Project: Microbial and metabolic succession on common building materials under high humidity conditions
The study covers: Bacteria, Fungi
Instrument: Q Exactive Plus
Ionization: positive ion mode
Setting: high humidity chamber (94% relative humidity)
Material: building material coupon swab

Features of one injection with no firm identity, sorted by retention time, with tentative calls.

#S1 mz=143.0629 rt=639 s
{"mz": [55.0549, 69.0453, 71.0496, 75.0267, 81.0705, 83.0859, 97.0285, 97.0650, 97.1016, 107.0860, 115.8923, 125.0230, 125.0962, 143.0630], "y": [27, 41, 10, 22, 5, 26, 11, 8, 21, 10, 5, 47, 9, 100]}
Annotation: C6H11N2S+; most likely C6H10N2S as [M+H]+. No structure assigned. This scan alone may not settle the call.
Chance of each structure for C6H10N2S [M+H]+: 3-imidazol-1-ylpropane-1-thiol, SCCCn1ccnc1 0.30; something else 0.70
Peaks: 55.0549 C4H7+ (loss of C2H4N2S); 69.0453 C3H5N2+ (loss of C3H6S); 75.0267 C3H7S+ (loss of C3H4N2); 81.0705 C6H9+ (loss of H2N2S); 83.0859 C6H11+ (loss of N2S); 143.0630 precursor

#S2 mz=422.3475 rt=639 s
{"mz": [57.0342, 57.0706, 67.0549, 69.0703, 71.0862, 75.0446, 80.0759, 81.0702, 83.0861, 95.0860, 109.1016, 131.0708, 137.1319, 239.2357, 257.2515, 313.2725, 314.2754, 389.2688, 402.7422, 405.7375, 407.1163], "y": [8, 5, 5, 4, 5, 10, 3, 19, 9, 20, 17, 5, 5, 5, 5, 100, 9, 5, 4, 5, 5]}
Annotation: [M+NH4]+ of C22H44O6; a weak lead is [3-(2,3-dihydroxypropoxy)-2-hydroxypropyl] hexadecanoate, CCCCCCCCCCCCCCCC(=O)OCC(O)COCC(O)CO or something close to it. Likely class: Glycerolipids.
Chance of each structure for C22H44O6 [M+NH4]+: [3-(2,3-dihydroxypropoxy)-2-hydroxypropyl] hexadecanoate, CCCCCCCCCCCCCCCC(=O)OCC(O)COCC(O)CO 0.42; CC(C)CCCCCCCCCCCCC(=O)OCC(O)COCC(O)CO 0.05; CCCCCCCCCCCCCCCC(=O)OC(CO)COCC(O)CO (in silico) 0.05; [2-(2,3-dihydroxypropoxy)-3-hydroxypropyl] hexadecanoate, CCCCCCCCCCCCCCCC(=O)OCC(CO)OCC(O)CO 0.04; something else 0.44
Peaks: 57.0342 C3H5O+; 57.0706 C4H9+; 67.0549 C5H7+; 69.0703 C5H9+; 71.0862 C5H11+; 75.0446 C3H7O2+; 81.0702 C6H9+; 83.0861 C6H11+; 95.0860 C7H11+; 109.1016 C8H13+; 131.0708 C6H11O3+; 137.1319 C10H17+; 313.2725 C19H37O3+

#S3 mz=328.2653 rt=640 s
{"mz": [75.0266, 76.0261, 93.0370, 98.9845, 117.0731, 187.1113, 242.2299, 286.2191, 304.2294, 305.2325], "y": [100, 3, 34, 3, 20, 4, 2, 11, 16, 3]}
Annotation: Mass differences fit C3H6 to 286.2191. Formula candidates: C19H38NOS+ (64% of fragment height).

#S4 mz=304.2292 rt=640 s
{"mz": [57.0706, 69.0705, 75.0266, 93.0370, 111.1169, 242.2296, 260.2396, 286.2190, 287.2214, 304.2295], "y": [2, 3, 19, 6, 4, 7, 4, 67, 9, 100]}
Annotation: Mass differences fit H2O to 286.2190. Formula candidates: C16H34NO2S+ (73% of fragment height). Top candidate: [M+H]+ of C16H33NO2S. If C16H34NO2S+: fragment formulas: 286.2190 C16H32NOS+, 111.1169 C8H15+, 93.0370 C3H9OS+, 75.0266 C3H7S+, 69.0705 C5H9+.

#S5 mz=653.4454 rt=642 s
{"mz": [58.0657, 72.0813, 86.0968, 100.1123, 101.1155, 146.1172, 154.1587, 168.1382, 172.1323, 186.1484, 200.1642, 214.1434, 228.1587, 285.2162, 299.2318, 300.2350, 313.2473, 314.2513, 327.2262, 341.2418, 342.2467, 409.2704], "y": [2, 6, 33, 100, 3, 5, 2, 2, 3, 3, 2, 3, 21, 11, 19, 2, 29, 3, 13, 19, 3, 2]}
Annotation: [M+H]+ of C34H60N4O8; a weak lead is Sporidesmolide II, CCC(C)C1N=C(O)C(C(C)C)OC(=O)C(CC(C)C)N(C)C(=O)C(C(C)C)N=C(O)C(C(C)C)OC(=O)C(CC(C)C)N=C1O or something close to it. Likely class: Peptidomimetics.
Chance of each structure for C34H60N4O8 [M+H]+: Sporidesmolide II, CCC(C)C1N=C(O)C(C(C)C)OC(=O)C(CC(C)C)N(C)C(=O)C(C(C)C)N=C(O)C(C(C)C)OC(=O)C(CC(C)C)N=C1O 0.60; CC(C)CC1NC(=O)C(C(C)C)NC(=O)C(C(C)C)OC(=O)C(CC(C)C)N(C)C(=O)C(C(C)C)NC(=O)C(CC(C)C)OC1=O 0.08; something else 0.32
Peaks: 72.0813 C4H10N+; 86.0968 C5H12N+; 100.1123 C6H14N+; 146.1172 C7H16NO2+; 228.1587 C12H22NO3+; 285.2162 C15H29N2O3+; 299.2318 C16H31N2O3+

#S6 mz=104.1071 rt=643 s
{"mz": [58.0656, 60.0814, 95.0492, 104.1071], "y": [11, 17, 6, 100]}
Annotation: [M]+ of C5H14NO; a weak lead is Choline, C[N+](C)(C)CCO or something close to it. Likely class: Organonitrogen compounds.
Chance of each structure for C5H14NO [M]+: Choline, C[N+](C)(C)CCO 0.50; something else 0.50
Peaks: 58.0656 C3H8N+ (loss of C2H6O); 60.0814 C3H10N+ (loss of C2H4O); 104.1071 precursor

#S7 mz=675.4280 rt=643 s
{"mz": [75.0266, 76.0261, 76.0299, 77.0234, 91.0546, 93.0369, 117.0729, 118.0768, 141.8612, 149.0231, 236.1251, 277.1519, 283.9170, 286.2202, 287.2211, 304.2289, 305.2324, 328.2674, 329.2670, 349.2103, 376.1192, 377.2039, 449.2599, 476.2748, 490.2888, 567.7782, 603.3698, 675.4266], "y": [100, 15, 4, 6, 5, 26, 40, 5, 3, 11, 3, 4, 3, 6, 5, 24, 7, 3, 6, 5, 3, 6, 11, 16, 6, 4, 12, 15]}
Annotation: The ion is C34H60N4NaO8+. This scan alone may not settle the call. Some main peaks are unassigned, so the spectrum may be mixed.

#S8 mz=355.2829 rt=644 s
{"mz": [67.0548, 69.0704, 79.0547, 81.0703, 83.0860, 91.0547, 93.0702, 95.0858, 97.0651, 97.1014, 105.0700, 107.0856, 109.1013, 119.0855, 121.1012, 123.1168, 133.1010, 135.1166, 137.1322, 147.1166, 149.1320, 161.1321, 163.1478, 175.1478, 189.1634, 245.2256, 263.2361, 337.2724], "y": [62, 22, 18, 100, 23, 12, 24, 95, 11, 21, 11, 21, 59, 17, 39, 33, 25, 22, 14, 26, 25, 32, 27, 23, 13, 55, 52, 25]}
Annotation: C21H39O4+; most likely C21H38O4 as [M+H]+. No structure assigned.
Peaks: 67.0548 C5H7+; 69.0704 C5H9+; 79.0547 C6H7+; 81.0703 C6H9+; 83.0860 C6H11+; 91.0547 C7H7+; 93.0702 C7H9+; 95.0858 C7H11+; 97.0651 C6H9O+; 97.1014 C7H13+; 105.0700 C8H9+; 107.0856 C8H11+; 109.1013 C8H13+; 119.0855 C9H11+; 121.1012 C9H13+; 123.1168 C9H15+; 133.1010 C10H13+; 135.1166 C10H15+; 137.1322 C10H17+; 147.1166 C11H15+; 149.1320 C11H17+; 161.1321 C12H17+; 163.1478 C12H19+; 175.1478 C13H19+; 189.1634 C14H21+; 245.2256 C18H29+; 263.2361 C18H31O+ (loss of C3H8O3); 337.2724 C21H37O3+ (loss of H2O)

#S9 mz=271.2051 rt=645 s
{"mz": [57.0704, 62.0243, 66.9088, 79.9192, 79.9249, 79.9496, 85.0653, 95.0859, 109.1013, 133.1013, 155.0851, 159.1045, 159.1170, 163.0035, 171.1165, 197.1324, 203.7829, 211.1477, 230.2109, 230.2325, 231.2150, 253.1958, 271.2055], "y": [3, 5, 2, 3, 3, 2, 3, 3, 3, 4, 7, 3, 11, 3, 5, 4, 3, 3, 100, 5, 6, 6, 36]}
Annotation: The ion is C19H27O+. Some main peaks are unassigned, so the spectrum may be mixed.

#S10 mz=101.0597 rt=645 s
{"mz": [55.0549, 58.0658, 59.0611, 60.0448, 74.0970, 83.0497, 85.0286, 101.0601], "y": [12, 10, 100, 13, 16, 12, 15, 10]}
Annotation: The ion is C5H9O2+. Some main peaks are unassigned, so the spectrum may be mixed.

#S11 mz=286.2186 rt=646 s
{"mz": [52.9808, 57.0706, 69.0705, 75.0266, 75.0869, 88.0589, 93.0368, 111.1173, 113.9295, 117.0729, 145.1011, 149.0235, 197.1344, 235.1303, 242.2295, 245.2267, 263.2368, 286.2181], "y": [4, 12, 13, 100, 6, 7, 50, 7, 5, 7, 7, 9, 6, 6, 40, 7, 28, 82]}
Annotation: Mass differences fit CO2 to 242.2295. Fragments with one fitting formula: 111.1173 C8H15+, 69.0705 C5H9+, 57.0706 C4H9+.

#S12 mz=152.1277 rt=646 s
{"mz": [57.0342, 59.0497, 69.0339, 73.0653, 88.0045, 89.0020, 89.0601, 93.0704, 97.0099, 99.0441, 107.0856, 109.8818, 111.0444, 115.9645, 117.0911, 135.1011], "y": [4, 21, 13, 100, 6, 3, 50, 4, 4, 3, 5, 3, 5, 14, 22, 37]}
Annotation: [M+NH4]+ of C6H14O3, probably 2-(2-Ethoxyethoxy)ethanol, CCOCCOCCO. Likely class: Organooxygen compounds.
Chance of each structure for C6H14O3 [M+NH4]+: 2-(2-Ethoxyethoxy)ethanol, CCOCCOCCO 0.78; something else 0.22
Peaks: 59.0497 C3H7O+ (loss of C3H11NO2); 69.0339 C4H5O+ (loss of C2H13NO2); 73.0653 C4H9O+ from *CCOCC; 89.0601 C4H9O2+ (loss of C2H9NO); 117.0911 C6H13O2+ (loss of H2O + NH3); 135.1011 C6H15O3+ (loss of NH3)

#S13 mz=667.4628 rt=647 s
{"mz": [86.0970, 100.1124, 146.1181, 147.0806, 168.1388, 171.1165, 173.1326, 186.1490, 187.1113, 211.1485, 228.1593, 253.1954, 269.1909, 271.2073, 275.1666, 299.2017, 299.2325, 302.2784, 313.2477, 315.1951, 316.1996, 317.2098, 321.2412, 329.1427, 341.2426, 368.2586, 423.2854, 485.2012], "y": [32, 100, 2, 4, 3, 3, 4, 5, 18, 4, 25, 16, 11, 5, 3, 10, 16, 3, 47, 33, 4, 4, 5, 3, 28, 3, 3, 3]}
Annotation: [M+H]+ of C35H62N4O8; a weak lead is Sporidesmolide V, CCC(C)C1N=C(O)C(C(C)C)OC(=O)C(CC(C)C)N(C)C(=O)C(C(C)C)N=C(O)C(CC(C)C)OC(=O)C(CC(C)C)N=C1O or something close to it. Likely class: Peptidomimetics.
Chance of each structure for C35H62N4O8 [M+H]+: Sporidesmolide V, CCC(C)C1N=C(O)C(C(C)C)OC(=O)C(CC(C)C)N(C)C(=O)C(C(C)C)N=C(O)C(CC(C)C)OC(=O)C(CC(C)C)N=C1O 0.13; something else 0.87
Peaks: 86.0970 C5H12N+; 100.1124 C6H14N+; 186.1490 C10H20NO2+; 187.1113 C13H15O+; 211.1485 C16H19+; 228.1593 C12H22NO3+; 253.1954 C19H25+; 269.1909 C19H25O+; 299.2017 C20H27O2+; 299.2325 C16H31N2O3+; 313.2477 C17H33N2O3+; 315.1951 C20H27O3+; 341.2426 C18H33N2O4+

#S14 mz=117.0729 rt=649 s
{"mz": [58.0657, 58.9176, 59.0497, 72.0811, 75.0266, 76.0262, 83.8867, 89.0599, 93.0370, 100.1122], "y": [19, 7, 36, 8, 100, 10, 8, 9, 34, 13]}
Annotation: Mass differences fit C3H6 to 75.0266.

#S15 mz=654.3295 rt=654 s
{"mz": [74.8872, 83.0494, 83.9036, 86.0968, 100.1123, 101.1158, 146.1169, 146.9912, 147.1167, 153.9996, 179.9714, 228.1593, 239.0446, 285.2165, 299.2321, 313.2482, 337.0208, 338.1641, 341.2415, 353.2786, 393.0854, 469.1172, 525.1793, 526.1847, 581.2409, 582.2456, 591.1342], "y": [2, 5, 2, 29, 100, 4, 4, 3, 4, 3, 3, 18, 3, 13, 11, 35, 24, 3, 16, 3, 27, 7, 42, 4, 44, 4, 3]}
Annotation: Tentative composition C33H54NO8P2+. This scan alone may not settle the call.
Peaks: 83.0494 C5H7O+; 147.1167 C11H15+; 228.1593 C12H22NO3+; 393.0854 C15H23O8P2+; 469.1172 C21H27O8P2+; 525.1793 C25H35O8P2+; 581.2409 C29H43O8P2+ (loss of C4H11N)
